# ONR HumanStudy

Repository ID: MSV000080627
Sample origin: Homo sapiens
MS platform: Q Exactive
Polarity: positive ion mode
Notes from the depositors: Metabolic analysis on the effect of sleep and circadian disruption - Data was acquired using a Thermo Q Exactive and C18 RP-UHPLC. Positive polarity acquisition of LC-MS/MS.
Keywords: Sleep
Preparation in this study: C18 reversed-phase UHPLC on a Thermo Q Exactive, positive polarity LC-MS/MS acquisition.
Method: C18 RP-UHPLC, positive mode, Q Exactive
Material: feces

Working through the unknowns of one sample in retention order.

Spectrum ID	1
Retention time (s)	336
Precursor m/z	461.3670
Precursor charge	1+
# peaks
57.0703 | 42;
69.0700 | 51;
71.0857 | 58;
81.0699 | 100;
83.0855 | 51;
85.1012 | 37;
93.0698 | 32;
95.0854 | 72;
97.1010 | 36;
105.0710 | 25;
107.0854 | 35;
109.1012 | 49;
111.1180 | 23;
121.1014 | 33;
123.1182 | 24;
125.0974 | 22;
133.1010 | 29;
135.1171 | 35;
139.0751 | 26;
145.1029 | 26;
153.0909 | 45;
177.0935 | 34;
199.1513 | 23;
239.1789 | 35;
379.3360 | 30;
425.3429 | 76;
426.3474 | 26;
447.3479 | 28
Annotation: Low-mass fragments fit 135.1171 C10H15+, 133.1010 C10H13+, 123.1182 C9H15+, 111.1180 C8H15+, 109.1012 C8H13+, 97.1010 C7H13+, 95.0854 C7H11+, 93.0698 C7H9+, 85.1012 C6H13+, 83.0855 C6H11+, 81.0699 C6H9+, 71.0857 C5H11+, 69.0700 C5H9+, 57.0703 C4H9+. Candidate ion formulas, none certain: C26H53O4S+ (100% of fragment height).

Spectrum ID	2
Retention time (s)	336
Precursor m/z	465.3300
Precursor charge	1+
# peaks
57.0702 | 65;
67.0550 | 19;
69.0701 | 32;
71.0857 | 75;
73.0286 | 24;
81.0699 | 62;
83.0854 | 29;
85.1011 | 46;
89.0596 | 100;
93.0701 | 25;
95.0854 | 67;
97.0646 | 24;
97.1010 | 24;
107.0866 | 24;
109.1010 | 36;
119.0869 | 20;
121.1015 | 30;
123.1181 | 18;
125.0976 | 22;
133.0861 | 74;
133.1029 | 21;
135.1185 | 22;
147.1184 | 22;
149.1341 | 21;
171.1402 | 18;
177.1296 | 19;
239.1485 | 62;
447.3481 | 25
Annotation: Tentative composition C29H46NaO3+. This ion alone may not settle the call.
Annotated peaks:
- 123.1181 C9H15+
- 119.0869 C9H11+
- 109.1010 C8H13+
- 107.0866 C8H11+
- 97.1010 C7H13+
- 97.0646 C6H9O+
- 95.0854 C7H11+
- 93.0701 C7H9+
- 85.1011 C6H13+
- 83.0854 C6H11+
- 81.0699 C6H9+
- 73.0286 C3H5O2+
- 71.0857 C5H11+
- 69.0701 C5H9+
- 67.0550 C5H7+
- 57.0702 C4H9+

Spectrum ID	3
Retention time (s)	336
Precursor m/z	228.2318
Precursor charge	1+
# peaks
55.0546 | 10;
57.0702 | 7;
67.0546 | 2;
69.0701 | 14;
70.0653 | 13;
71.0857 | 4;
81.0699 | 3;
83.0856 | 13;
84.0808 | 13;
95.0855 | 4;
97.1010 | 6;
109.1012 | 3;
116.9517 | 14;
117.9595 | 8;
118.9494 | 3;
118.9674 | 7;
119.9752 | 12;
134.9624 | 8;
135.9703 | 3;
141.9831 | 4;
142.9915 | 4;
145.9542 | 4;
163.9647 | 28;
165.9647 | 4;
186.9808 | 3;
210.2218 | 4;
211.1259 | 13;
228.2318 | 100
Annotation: Tentative composition C14H30NO+. This scan alone may not settle the call.

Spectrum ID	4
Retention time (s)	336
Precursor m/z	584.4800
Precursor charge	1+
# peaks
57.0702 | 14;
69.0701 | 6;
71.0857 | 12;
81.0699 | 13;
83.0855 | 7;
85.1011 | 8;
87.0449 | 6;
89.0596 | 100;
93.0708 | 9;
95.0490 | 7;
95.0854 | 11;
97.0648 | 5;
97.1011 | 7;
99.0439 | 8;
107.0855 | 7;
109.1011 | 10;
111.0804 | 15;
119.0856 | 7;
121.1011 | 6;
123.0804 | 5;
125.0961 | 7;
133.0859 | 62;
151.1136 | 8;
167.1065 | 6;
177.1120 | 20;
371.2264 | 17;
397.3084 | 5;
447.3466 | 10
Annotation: Low-mass fragments fit 119.0856 C9H11+, 109.1011 C8H13+, 107.0855 C8H11+, 97.1011 C7H13+, 93.0708 C7H9+, 89.0596 C4H9O2+, 87.0449 C4H7O2+, 85.1011 C6H13+, 83.0855 C6H11+, 81.0699 C6H9+, 71.0857 C5H11+, 69.0701 C5H9+, 57.0702 C4H9+.

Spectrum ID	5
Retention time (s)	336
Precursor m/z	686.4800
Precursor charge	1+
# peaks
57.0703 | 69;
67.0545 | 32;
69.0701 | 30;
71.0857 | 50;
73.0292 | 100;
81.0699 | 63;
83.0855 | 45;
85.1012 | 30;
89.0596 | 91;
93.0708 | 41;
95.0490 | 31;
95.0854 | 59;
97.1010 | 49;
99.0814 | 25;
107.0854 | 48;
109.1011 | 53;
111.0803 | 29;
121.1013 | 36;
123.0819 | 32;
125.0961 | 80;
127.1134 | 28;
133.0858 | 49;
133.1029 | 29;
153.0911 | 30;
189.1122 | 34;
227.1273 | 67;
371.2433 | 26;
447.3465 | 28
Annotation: Tentative composition C37H68NO10+.
Annotated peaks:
- 447.3465 C28H47O4+
- 371.2433 C20H35O6+
- 227.1273 C12H19O4+
- 189.1122 C9H17O4+
- 153.0911 C9H13O2+
- 111.0803 C7H11O+
- 109.1011 C8H13+
- 107.0854 C8H11+
- 99.0814 C6H11O+
- 97.1010 C7H13+
- 95.0854 C7H11+
- 95.0490 C6H7O+
- 93.0708 C7H9+
- 85.1012 C6H13+
- 83.0855 C6H11+
- 81.0699 C6H9+
- 73.0292 C3H5O2+
- 71.0857 C5H11+
- 69.0701 C5H9+
- 67.0545 C5H7+
- 57.0703 C4H9+

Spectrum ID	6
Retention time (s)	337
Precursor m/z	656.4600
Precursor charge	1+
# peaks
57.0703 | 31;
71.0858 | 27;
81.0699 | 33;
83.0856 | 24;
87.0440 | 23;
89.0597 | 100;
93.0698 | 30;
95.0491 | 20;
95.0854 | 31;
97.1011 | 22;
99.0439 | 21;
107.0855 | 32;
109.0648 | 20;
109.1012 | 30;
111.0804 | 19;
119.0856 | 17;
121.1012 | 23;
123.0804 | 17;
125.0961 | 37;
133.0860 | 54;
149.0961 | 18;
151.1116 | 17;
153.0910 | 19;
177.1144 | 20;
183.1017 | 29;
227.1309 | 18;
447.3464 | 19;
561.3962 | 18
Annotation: Low-mass fragments fit 119.0856 C9H11+, 109.1012 C8H13+, 107.0855 C8H11+, 97.1011 C7H13+, 95.0854 C7H11+, 93.0698 C7H9+, 89.0597 C4H9O2+, 87.0440 C4H7O2+, 83.0856 C6H11+, 81.0699 C6H9+, 71.0858 C5H11+, 57.0703 C4H9+.

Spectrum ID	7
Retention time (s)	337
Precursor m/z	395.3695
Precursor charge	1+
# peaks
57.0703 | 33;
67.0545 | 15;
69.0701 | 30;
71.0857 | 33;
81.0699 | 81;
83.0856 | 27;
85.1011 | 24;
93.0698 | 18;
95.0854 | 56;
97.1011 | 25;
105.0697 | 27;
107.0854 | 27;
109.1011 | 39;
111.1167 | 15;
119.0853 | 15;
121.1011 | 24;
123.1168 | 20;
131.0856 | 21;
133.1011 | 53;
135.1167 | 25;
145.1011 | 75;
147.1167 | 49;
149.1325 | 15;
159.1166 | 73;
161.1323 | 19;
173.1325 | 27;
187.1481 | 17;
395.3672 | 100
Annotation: Ion C29H47+, likely [M+H-2H2O]+ of C29H50O2; structure open. Class: Steroids and steroid derivatives.
Annotated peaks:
- 395.3672 C29H47+ (precursor)
- 187.1481 C14H19+
- 173.1325 C13H17+
- 161.1323 C12H17+
- 159.1166 C12H15+
- 149.1325 C11H17+
- 147.1167 C11H15+
- 145.1011 C11H13+
- 135.1167 C10H15+
- 133.1011 C10H13+
- 131.0856 C10H11+
- 123.1168 C9H15+
- 119.0853 C9H11+
- 111.1167 C8H15+
- 109.1011 C8H13+
- 107.0854 C8H11+
- 105.0697 C8H9+
- 97.1011 C7H13+
- 95.0854 C7H11+
- 93.0698 C7H9+
- 85.1011 C6H13+
- 83.0856 C6H11+
- 81.0699 C6H9+
- 71.0857 C5H11+
- 69.0701 C5H9+
- 67.0545 C5H7+
- 57.0703 C4H9+

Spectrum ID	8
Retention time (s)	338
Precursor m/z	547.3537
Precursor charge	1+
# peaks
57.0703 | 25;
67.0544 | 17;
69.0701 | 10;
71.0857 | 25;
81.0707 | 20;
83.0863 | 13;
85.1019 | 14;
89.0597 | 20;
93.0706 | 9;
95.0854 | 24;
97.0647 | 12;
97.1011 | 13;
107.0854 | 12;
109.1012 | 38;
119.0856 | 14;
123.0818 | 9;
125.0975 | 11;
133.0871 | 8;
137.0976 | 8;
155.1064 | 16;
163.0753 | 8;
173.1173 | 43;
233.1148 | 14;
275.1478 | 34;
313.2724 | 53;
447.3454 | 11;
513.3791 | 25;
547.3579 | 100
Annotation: Tentative composition C26H54NNaO7P+. The selected precursor is its M+1 isotope peak.

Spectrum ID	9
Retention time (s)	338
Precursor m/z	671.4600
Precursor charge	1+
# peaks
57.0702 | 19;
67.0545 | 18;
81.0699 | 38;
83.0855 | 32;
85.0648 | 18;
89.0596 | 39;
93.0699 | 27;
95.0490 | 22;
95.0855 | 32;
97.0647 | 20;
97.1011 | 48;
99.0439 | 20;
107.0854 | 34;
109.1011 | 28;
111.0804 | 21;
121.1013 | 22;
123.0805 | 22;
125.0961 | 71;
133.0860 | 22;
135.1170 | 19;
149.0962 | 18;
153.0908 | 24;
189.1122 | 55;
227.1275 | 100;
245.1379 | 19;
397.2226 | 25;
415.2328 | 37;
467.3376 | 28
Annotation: Low-mass fragments fit 135.1170 C10H15+, 109.1011 C8H13+, 97.1011 C7H13+, 95.0855 C7H11+, 93.0699 C7H9+, 89.0596 C4H9O2+, 83.0855 C6H11+, 81.0699 C6H9+, 67.0545 C5H7+, 57.0702 C4H9+. Candidate ion formulas, none certain: C37H68O8P+ (100% of fragment height).

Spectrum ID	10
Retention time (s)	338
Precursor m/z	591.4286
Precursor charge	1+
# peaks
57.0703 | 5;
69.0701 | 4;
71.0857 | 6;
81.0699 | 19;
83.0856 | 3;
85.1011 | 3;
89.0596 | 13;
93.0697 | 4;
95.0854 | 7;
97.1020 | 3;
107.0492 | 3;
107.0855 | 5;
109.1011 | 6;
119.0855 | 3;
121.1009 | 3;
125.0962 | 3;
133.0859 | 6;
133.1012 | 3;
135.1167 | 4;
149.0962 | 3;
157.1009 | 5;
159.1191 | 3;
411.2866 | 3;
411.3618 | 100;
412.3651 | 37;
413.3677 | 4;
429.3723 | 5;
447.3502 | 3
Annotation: Ion C35H59O7+, likely [M+H]+ of C35H58O7; structure open. Class: Steroids and steroid derivatives.
Ranked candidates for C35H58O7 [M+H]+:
- CCC(CCC(C)C1CCC2C3C(=O)C=C4CC(OC5OC(CO)C(O)C(O)C5O)CCC4(C)C3CCC12C)C(C)C: 0.49
- none of these: 0.51
Annotated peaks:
- 429.3723 C29H49O2+
- 411.3618 C29H47O+
- 157.1009 C12H13+
- 109.1011 C8H13+
- 107.0855 C8H11+
- 95.0854 C7H11+
- 81.0699 C6H9+
- 71.0857 C5H11+
- 57.0703 C4H9+

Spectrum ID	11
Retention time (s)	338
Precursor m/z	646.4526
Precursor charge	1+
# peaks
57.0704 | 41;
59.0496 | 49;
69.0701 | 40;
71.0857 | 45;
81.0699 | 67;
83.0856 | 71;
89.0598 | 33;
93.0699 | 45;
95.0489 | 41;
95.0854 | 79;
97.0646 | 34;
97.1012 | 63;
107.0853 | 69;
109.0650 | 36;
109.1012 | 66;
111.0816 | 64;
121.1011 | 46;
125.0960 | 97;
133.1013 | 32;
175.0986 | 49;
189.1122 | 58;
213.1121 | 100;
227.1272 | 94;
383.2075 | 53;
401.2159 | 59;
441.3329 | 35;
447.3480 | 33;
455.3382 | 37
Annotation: Composition C34H64NO10+; not identified further. Class: Glycerolipids. This scan alone may not settle the call.
Annotated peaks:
- 455.3382 C26H47O6+
- 401.2159 C20H33O8+
- 227.1272 C12H19O4+
- 213.1121 C11H17O4+
- 189.1122 C9H17O4+
- 133.1013 C10H13+
- 111.0816 C7H11O+
- 109.1012 C8H13+
- 109.0650 C7H9O+
- 107.0853 C8H11+
- 97.1012 C7H13+
- 97.0646 C6H9O+
- 95.0854 C7H11+
- 95.0489 C6H7O+
- 93.0699 C7H9+
- 83.0856 C6H11+
- 81.0699 C6H9+
- 71.0857 C5H11+
- 69.0701 C5H9+
- 59.0496 C3H7O+
- 57.0704 C4H9+

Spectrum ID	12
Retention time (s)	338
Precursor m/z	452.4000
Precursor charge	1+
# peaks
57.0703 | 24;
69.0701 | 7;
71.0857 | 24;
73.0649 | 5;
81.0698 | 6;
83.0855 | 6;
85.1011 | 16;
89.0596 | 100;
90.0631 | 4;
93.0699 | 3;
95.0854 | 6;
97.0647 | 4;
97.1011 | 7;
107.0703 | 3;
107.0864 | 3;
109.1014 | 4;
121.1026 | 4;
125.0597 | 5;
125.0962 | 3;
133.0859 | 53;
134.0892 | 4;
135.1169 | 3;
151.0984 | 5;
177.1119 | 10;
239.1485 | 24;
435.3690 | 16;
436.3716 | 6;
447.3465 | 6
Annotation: Low-mass fragments fit 97.1011 C7H13+, 89.0596 C4H9O2+, 85.1011 C6H13+, 83.0855 C6H11+, 81.0698 C6H9+, 71.0857 C5H11+, 69.0701 C5H9+, 57.0703 C4H9+.

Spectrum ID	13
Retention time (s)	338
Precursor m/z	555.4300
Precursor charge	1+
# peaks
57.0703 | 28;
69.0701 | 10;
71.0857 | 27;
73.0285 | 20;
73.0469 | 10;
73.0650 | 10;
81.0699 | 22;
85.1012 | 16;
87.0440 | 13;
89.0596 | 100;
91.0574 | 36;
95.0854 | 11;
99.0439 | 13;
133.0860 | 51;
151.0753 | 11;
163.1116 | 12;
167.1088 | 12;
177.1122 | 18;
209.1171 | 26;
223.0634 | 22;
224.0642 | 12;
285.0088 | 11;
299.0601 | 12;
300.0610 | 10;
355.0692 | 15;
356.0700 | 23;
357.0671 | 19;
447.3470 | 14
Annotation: Low-mass fragments fit 95.0854 C7H11+, 89.0596 C4H9O2+, 87.0440 C4H7O2+, 85.1012 C6H13+, 81.0699 C6H9+, 73.0285 C3H5O2+, 71.0857 C5H11+, 69.0701 C5H9+, 57.0703 C4H9+.

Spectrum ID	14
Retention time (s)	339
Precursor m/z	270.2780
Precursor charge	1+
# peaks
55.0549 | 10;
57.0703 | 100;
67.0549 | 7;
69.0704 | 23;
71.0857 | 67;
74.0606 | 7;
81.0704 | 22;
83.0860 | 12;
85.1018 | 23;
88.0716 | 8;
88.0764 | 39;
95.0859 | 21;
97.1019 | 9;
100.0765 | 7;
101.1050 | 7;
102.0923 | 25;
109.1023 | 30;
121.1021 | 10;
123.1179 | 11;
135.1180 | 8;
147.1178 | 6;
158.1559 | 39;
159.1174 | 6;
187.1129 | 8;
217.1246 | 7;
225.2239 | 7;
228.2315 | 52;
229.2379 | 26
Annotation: Precursor loses C3H6 to 228.2315. Candidate ion formulas, none certain: C17H36NO+ (88% of fragment height). The first would be C17H35NO as [M+H]+. Assuming C17H36NO+: fragment formulas: 228.2315 C14H30NO+, 135.1180 C10H15+, 123.1179 C9H15+, 109.1023 C8H13+, 102.0923 C5H12NO+, 100.0765 C5H10NO+, 97.1019 C7H13+, 95.0859 C7H11+, 88.0764 C4H10NO+, 85.1018 C6H13+, 83.0860 C6H11+, 81.0704 C6H9+, 74.0606 C3H8NO+, 71.0857 C5H11+, 69.0704 C5H9+, 67.0549 C5H7+, 57.0703 C4H9+, 55.0549 C4H7+.

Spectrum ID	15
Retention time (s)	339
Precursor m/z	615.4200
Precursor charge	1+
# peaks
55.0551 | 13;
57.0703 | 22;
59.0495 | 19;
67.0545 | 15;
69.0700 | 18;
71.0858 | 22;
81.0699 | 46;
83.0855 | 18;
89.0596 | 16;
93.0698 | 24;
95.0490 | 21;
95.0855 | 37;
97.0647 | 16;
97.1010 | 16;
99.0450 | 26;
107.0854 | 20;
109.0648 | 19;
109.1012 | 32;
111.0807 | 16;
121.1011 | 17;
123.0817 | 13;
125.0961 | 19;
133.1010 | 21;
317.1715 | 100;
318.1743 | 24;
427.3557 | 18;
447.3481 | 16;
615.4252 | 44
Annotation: Tentative composition C35H60NaO7+. This scan alone may not settle the call.
Annotated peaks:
- 615.4252 C35H60NaO7+ (precursor)
- 133.1010 C10H13+
- 111.0807 C7H11O+
- 109.1012 C8H13+
- 109.0648 C7H9O+
- 107.0854 C8H11+
- 99.0450 C5H7O2+
- 97.1010 C7H13+
- 97.0647 C6H9O+
- 95.0855 C7H11+
- 95.0490 C6H7O+
- 93.0698 C7H9+
- 83.0855 C6H11+
- 81.0699 C6H9+
- 71.0858 C5H11+
- 69.0700 C5H9+
- 67.0545 C5H7+
- 59.0495 C3H7O+
- 57.0703 C4H9+
- 55.0551 C4H7+

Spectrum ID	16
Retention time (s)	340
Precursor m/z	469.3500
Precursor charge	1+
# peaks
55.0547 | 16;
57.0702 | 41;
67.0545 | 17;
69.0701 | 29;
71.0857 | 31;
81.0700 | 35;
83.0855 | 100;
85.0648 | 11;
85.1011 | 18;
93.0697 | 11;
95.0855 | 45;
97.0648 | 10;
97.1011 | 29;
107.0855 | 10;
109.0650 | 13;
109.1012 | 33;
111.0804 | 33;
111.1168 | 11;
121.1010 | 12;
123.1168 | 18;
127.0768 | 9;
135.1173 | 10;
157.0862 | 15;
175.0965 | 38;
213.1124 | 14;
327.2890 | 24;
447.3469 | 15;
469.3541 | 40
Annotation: Tentative composition C27H49O6+.
Annotated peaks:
- 469.3541 C27H49O6+ (precursor)
- 327.2890 C20H39O3+
- 213.1124 C11H17O4+
- 175.0965 C8H15O4+
- 157.0862 C8H13O3+
- 135.1173 C10H15+
- 127.0768 C7H11O2+
- 123.1168 C9H15+
- 111.1168 C8H15+
- 111.0804 C7H11O+
- 109.1012 C8H13+
- 109.0650 C7H9O+
- 107.0855 C8H11+
- 97.1011 C7H13+
- 97.0648 C6H9O+
- 95.0855 C7H11+
- 93.0697 C7H9+
- 85.1011 C6H13+
- 85.0648 C5H9O+
- 83.0855 C6H11+
- 81.0700 C6H9+
- 71.0857 C5H11+
- 69.0701 C5H9+
- 67.0545 C5H7+
- 57.0702 C4H9+
- 55.0547 C4H7+

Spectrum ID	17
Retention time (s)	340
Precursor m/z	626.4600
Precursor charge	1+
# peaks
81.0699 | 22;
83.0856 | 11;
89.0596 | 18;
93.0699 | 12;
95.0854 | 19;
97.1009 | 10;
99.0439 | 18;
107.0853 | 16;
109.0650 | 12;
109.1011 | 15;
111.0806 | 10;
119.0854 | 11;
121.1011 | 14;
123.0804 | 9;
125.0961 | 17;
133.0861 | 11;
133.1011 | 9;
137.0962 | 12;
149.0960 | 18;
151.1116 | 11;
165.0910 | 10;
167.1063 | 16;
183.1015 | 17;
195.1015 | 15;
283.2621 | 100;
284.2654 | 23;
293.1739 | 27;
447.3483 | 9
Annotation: Tentative composition C35H64NO8+. This ion alone may not settle the call.
Annotated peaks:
- 447.3483 C28H47O4+
- 293.1739 C17H25O4+
- 283.2621 C18H35O2+
- 195.1015 C11H15O3+
- 183.1015 C10H15O3+
- 167.1063 C10H15O2+
- 165.0910 C10H13O2+
- 151.1116 C10H15O+
- 137.0962 C9H13O+
- 133.1011 C10H13+
- 119.0854 C9H11+
- 111.0806 C7H11O+
- 109.1011 C8H13+
- 109.0650 C7H9O+
- 107.0853 C8H11+
- 99.0439 C5H7O2+
- 97.1009 C7H13+
- 95.0854 C7H11+
- 93.0699 C7H9+
- 83.0856 C6H11+
- 81.0699 C6H9+

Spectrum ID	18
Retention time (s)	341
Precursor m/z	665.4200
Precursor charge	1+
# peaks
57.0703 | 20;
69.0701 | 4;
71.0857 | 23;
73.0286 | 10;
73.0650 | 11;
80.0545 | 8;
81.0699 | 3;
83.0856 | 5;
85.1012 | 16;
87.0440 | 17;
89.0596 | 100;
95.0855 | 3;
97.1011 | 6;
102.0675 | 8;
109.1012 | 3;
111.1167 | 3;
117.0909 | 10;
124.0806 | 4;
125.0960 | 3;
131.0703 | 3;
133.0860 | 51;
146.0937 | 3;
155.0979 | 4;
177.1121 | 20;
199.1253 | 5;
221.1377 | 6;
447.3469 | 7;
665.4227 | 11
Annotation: Tentative composition C35H62NaO10+.
Annotated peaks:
- 665.4227 C35H62NaO10+ (precursor)
- 117.0909 C6H13O2+
- 97.1011 C7H13+
- 87.0440 C4H7O2+
- 85.1012 C6H13+
- 83.0856 C6H11+
- 73.0650 C4H9O+
- 73.0286 C3H5O2+
- 71.0857 C5H11+
- 69.0701 C5H9+
- 57.0703 C4H9+

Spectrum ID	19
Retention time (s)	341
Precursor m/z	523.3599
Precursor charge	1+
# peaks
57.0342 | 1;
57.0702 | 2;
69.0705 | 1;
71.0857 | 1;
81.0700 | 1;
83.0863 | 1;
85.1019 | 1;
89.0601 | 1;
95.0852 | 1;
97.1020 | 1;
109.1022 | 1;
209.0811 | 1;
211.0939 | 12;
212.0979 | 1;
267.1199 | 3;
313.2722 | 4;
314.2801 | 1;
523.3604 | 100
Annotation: Tentative composition C28H52NaO7+.
Annotated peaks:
- 523.3604 C28H52NaO7+ (precursor)
- 313.2722 C19H37O3+
- 267.1199 C12H20NaO5+
- 211.0939 C9H16NaO4+
- 209.0811 C11H13O4+
- 109.1022 C8H13+
- 97.1020 C7H13+
- 95.0852 C7H11+
- 85.1019 C6H13+
- 83.0863 C6H11+
- 81.0700 C6H9+
- 71.0857 C5H11+
- 69.0705 C5H9+
- 57.0702 C4H9+
- 57.0342 C3H5O+
